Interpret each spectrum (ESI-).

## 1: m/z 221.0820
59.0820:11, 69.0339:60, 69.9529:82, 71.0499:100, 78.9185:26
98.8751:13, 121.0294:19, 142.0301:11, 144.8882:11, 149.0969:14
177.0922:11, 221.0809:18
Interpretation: Tentatively Monobutyl phthalate, CCCCOC(=O)c1ccccc1C(=O)O (C12H14O4, [M-H]-). Confidence 0.56.
Assigned peaks: 69.0339 C4H5O-; 71.0499 C4H7O-; 121.0294 C7H5O2-; 149.0969 C10H13O- loss of C2O3; 177.0922 C11H13O2- loss of CO2; 221.0809 precursor
Ranked candidates for C12H14O4 [M-H]-: Monobutyl phthalate, CCCCOC(=O)c1ccccc1C(=O)O (56%); Diethyl phthalate, CCOC(=O)c1ccccc1C(=O)OCC (5%); something else (39%)

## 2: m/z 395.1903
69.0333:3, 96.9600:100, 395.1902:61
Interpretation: [M-H]- of C21H32O5S, probably pregnenolone sulfate, CC(=O)C1CCC2C3CC=C4CC(OS(=O)(=O)O)CCC4(C)C3CCC12C. Confidence 0.75.
Assigned peaks: 96.9600 HO4S- hydrogen sulfate; 395.1902 precursor
Ranked candidates for C21H32O5S [M-H]-: pregnenolone sulfate, CC(=O)C1CCC2C3CC=C4CC(OS(=O)(=O)O)CCC4(C)C3CCC12C (75%); something else (25%)

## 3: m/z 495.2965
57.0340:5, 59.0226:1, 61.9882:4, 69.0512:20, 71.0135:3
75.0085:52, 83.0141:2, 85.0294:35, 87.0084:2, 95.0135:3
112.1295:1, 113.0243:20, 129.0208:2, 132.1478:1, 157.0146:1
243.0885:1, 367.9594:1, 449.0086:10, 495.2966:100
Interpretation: [M-H]- of C27H44O8; a weak lead is Pregnanediol glucuronide, CC(O)C1CCC2C3CCC4CC(OC5OC(C(=O)O)C(O)C(O)C5O)CCC4(C)C3CCC12C or something close to it. Confidence 0.56.
Assigned peaks: 57.0340 C3H5O-; 71.0135 C3H3O2-; 75.0085 C2H3O3-; 85.0294 C4H5O2-; 87.0084 C3H3O3-; 95.0135 C5H3O2-; 113.0243 C5H5O3-; 495.2966 precursor
Ranked candidates for C27H44O8 [M-H]-: Pregnanediol glucuronide, CC(O)C1CCC2C3CCC4CC(OC5OC(C(=O)O)C(O)C(O)C5O)CCC4(C)C3CCC12C (56%); CCC1CCC2C3CCC4CC(O)(OC5OC(C(=O)O)C(O)C(O)C5O)CCC4(C)C3CCC12C (6%); CC1CC2CC(OC3OC(C(=O)O)C(O)C(O)C3O)CCC2(C)C2CCC3(C)C(CCC3(C)O)C12 (6%); CC(O)C1CCC2C3CCC4CC(OC5C(O)OC(C(=O)O)C(O)C5O)CCC4(C)C3CCC12C (3%); something else (29%)

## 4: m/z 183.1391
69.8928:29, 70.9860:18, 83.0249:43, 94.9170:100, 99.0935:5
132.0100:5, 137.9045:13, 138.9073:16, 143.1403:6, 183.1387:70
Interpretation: The ion is C11H19O2-. Much of the strong signal is not assigned to this ion.

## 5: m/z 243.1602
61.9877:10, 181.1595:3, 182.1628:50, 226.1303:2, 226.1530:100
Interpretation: Likely formula C13H24O4 ([M-H]-, ion C13H23O4-). Much of the strong signal is not assigned to this ion.

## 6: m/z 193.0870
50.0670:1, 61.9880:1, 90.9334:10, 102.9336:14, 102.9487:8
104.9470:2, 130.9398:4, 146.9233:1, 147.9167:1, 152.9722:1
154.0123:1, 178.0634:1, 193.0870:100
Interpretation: Best ion formula, uncertain: C11H13O3-.

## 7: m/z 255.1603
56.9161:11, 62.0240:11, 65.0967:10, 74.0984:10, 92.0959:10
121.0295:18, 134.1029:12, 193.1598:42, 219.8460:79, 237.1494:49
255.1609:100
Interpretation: Likely formula C14H24O4 ([M-H]-, ion C14H23O4-).

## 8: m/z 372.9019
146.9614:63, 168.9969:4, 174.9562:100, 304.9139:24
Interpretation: Likely inorganic or metal-containing ion. Confidence 0.80.

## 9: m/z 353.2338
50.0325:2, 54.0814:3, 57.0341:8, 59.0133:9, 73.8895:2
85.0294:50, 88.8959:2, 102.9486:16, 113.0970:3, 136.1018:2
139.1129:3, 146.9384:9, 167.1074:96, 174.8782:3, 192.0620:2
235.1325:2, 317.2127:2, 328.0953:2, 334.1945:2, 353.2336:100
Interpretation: Tentatively the lipid FA 20:3;O3 (C20H34O5, [M-H]-). Confidence 0.60.
Assigned peaks: 57.0341 C3H5O-; 59.0133 C2H3O2-; 85.0294 C4H5O2-; 167.1074 C10H15O2-; 353.2336 precursor

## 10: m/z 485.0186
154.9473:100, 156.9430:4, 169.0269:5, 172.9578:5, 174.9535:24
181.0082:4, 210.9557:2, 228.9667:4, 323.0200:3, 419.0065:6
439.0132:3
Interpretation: Likely inorganic or metal-containing ion. Confidence 0.80.

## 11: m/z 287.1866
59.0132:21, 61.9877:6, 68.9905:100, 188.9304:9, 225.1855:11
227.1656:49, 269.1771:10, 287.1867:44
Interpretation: The ion is C15H27O5-.

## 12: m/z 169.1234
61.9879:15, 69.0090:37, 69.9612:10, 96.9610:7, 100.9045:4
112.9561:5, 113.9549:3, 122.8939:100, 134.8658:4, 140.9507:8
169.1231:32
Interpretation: Best ion formula, uncertain: C10H17O2-. Much of the strong signal is not assigned to this ion.

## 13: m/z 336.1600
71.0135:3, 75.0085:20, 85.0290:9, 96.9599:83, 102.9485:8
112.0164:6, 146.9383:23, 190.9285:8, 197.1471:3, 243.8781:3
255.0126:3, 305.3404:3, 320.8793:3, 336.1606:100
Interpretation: Candidate ion formulas, none certain: C13H26N3O5S- 0.45.

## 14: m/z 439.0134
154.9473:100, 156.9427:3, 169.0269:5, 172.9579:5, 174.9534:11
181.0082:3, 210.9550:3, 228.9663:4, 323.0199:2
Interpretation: Likely inorganic or metal-containing ion. Confidence 0.80.

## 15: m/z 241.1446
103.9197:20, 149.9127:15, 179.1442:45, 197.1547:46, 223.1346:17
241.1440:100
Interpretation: Tentatively the lipid FA 13:2;O2 (C13H22O4, [M-H]-). Confidence 0.57.
Assigned peaks: 179.1442 C12H19O- loss of CH2O3; 197.1547 C12H21O2- loss of CO2; 223.1346 C13H19O3- loss of H2O; 241.1440 precursor
